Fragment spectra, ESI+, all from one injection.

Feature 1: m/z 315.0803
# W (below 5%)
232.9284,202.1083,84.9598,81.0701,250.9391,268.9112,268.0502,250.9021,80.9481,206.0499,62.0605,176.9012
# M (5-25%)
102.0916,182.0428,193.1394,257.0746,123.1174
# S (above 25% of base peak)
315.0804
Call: [M+Na]+ of C10H16N2O8, probably EDTA, O=C(O)CN(CCN(CC(=O)O)CC(=O)O)CC(=O)O. Class: Carboxylic acids and derivatives. Retention 113 s.
Ranked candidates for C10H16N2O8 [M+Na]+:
- EDTA, O=C(O)CN(CCN(CC(=O)O)CC(=O)O)CC(=O)O (0.85)
- O=CC(O)N(CCN(CC(=O)O)CC(=O)O)CC(=O)O (0.05)
- not listed (0.10)

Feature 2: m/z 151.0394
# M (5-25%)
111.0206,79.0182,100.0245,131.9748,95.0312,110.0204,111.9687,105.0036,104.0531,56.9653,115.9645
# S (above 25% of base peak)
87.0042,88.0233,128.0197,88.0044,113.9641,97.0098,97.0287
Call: Small ions: 79.0182 C5H3O+. Retention 120 s.

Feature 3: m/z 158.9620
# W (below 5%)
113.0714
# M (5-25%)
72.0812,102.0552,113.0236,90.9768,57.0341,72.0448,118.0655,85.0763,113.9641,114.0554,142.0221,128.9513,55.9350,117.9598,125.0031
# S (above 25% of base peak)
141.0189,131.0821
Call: Reads as iron adduct ion (FeC3H5NO3+). A better scan would help confirm this. Retention 133 s.

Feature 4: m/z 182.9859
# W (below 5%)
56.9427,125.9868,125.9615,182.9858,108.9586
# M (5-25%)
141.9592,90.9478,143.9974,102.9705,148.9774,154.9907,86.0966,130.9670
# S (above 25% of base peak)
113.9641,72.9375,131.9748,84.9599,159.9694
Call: Likely inorganic or metal-containing ion. Retention 134 s.

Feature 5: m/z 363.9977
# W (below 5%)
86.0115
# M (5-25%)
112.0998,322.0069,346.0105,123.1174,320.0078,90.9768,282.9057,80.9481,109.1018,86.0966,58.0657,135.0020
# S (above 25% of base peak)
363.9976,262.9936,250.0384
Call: Mass differences fit CO2 to 320.0078. Small ions: 123.1174 C9H15+, 109.1018 C8H13+, 86.0966 C5H12N+. Retention 133 s.

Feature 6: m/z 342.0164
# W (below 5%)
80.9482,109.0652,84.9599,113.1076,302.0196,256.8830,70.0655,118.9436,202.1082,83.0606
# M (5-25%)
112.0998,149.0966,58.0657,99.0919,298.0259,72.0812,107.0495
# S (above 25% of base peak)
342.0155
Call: Mass differences fit CO2 to 298.0259. Small ions: 99.0919 C5H11N2+, 72.0812 C4H10N+, 58.0657 C3H8N+. Retention 119 s.

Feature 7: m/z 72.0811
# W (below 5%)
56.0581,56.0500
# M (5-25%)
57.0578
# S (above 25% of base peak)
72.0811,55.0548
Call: Composition C4H10N+; not identified further. Retention 109 s.

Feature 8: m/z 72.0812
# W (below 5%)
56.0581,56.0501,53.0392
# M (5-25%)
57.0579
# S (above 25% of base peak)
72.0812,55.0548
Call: Ion formula probably C4H10N+. Retention 124 s.

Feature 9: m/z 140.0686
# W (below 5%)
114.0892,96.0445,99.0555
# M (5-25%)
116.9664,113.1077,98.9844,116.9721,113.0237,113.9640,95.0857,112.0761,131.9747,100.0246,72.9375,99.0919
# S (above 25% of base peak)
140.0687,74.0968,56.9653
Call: Composition C5H11NNaO2+; not identified further. Another ion of the same compound would help confirm this. Much of the strong signal is not assigned to this ion. Retention 113 s.

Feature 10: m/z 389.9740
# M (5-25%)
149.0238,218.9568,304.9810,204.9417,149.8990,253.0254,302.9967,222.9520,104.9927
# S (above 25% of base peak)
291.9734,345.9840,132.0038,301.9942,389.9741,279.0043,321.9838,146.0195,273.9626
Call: Mass differences fit CO2 to 345.9840. Retention 131 s.

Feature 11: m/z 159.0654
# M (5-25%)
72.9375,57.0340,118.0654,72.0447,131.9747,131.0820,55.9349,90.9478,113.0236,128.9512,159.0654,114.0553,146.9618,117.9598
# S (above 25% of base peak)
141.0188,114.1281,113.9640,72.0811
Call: Composition C7H11O4+; not identified further. Possibly formed in the source. Much of the strong signal is not assigned to this ion. Retention 110 s.

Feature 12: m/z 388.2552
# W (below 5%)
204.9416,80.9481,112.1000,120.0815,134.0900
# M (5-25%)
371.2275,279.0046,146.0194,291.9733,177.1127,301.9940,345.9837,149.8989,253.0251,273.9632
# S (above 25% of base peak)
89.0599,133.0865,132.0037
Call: Fragment formulas: 133.0865 C6H13O3+, 89.0599 C4H9O2+. [M+NH4]+ of C16H34O9, probably Octaethylene glycol, OCCOCCOCCOCCOCCOCCOCCOCCO. Class: Organooxygen compounds. Retention 115 s.
Ranked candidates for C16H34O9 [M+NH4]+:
- Octaethylene glycol, OCCOCCOCCOCCOCCOCCOCCOCCO (0.86)
- not listed (0.14)

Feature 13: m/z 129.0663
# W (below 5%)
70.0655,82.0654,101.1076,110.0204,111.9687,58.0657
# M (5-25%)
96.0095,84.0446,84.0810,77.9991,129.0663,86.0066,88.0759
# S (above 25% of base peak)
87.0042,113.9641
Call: Composition C5H9N2O2+; not identified further. Another ion of the same compound would help confirm this. Much of the strong signal is not assigned to this ion. Retention 126 s.

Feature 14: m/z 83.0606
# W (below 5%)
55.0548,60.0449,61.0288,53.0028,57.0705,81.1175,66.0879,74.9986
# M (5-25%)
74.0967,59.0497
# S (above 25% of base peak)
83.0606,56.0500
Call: Tentatively Fomepizole, Cc1cn[nH]c1 (C4H6N2, [M+H]+). Class: Azoles. Retention 107 s.
Ranked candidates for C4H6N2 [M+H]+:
- Fomepizole, Cc1cn[nH]c1 (0.63)
- 4-methylimidazole, Cc1cnc[nH]1 (0.06)
- not listed (0.31)

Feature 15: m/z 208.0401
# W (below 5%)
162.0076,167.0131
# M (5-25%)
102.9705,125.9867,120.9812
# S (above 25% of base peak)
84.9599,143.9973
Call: Reads as calcium adduct ion (CaC7H10N3O2+). Retention 116 s.

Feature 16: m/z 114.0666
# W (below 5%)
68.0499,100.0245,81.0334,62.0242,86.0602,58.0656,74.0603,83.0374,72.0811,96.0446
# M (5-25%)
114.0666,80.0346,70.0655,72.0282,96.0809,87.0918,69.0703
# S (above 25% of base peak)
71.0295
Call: Ion formula probably C4H8N3O+. The call may need more than this one scan. Much of the strong signal is not assigned to this ion. Retention 132 s.

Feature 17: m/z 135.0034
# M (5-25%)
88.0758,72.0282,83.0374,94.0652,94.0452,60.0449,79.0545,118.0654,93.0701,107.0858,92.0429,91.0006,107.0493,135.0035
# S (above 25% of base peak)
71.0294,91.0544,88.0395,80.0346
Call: No annotation. Retention 120 s.

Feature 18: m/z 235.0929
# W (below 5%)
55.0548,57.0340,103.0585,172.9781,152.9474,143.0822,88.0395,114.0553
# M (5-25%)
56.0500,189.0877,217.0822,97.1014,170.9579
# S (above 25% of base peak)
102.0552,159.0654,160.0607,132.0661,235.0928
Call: Tentatively Ethylenediaminetriacetic acid, O=C(O)CNCCN(CC(=O)O)CC(=O)O (C8H14N2O6, [M+H]+). Class: Carboxylic acids and derivatives. Retention 116 s.
Ranked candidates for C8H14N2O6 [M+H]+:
- Ethylenediaminetriacetic acid, O=C(O)CNCCN(CC(=O)O)CC(=O)O (0.54)
- not listed (0.46)

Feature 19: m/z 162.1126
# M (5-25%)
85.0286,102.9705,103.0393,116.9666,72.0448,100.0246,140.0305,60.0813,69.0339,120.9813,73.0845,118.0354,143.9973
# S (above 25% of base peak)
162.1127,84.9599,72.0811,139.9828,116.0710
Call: Peaks explained: 116.0710 C5H10NO2+, 85.0286 C4H5O2+, 72.0811 C4H10N+. Composition C7H16NO3+; not identified further. Retention 117 s.

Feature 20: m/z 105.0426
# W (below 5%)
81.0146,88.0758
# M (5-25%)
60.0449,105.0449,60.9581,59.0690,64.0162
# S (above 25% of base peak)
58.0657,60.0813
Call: Composition C4H6N2Na+; not identified further. Another ion of the same compound would help confirm this. Retention 110 s.

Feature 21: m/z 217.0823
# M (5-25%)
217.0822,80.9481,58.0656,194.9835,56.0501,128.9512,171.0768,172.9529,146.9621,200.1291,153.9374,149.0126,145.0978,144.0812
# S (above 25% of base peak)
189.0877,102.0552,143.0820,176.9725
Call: Fragments: 189.0877 C7H13N2O4+, 143.0820 C6H11N2O2+, 102.0552 C4H8NO2+. Ion C8H13N2O5+, likely [M+H]+ of C8H12N2O5; structure open. Class: Carboxylic acids and derivatives. Retention 116 s.
Ranked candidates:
- 2-[4-(carboxymethyl)-3-oxopiperazin-1-yl]acetic acid, O=C(O)CN1CCN(CC(=O)O)C(=O)C1 as [M+H]+ (0.19)
- Ethylenediaminetriacetic acid, O=C(O)CNCCN(CC(=O)O)CC(=O)O as [M+H-H2O]+ (0.07)
- not listed (0.74)

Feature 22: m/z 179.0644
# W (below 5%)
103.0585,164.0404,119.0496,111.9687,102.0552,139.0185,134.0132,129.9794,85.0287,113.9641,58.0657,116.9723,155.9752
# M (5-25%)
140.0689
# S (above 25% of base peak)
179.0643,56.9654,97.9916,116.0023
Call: Ion formula probably C9H11N2S+. The call may need more than this one scan. Much of the strong signal is not assigned to this ion. Retention 132 s.

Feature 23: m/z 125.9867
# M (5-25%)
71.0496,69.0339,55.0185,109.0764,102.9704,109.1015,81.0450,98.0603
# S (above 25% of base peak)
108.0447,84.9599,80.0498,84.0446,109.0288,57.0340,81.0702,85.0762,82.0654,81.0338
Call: No confident match or formula. Retention 129 s.

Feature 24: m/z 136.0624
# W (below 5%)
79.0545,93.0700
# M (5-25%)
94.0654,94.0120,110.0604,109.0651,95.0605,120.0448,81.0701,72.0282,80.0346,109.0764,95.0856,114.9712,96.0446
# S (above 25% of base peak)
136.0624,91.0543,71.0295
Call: Ion formula probably C5H6N5+. Retention 112 s.

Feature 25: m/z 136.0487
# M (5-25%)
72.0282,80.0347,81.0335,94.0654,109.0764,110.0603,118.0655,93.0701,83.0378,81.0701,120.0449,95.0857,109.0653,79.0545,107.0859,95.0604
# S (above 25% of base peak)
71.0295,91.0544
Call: Small ions: 81.0701 C6H9+. Retention 134 s.

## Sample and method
Source: Mus musculus
MS platform: Q Exactive
Preparation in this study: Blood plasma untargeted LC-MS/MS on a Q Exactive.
Time: 10 weeks
Material: blood plasma
Dataset: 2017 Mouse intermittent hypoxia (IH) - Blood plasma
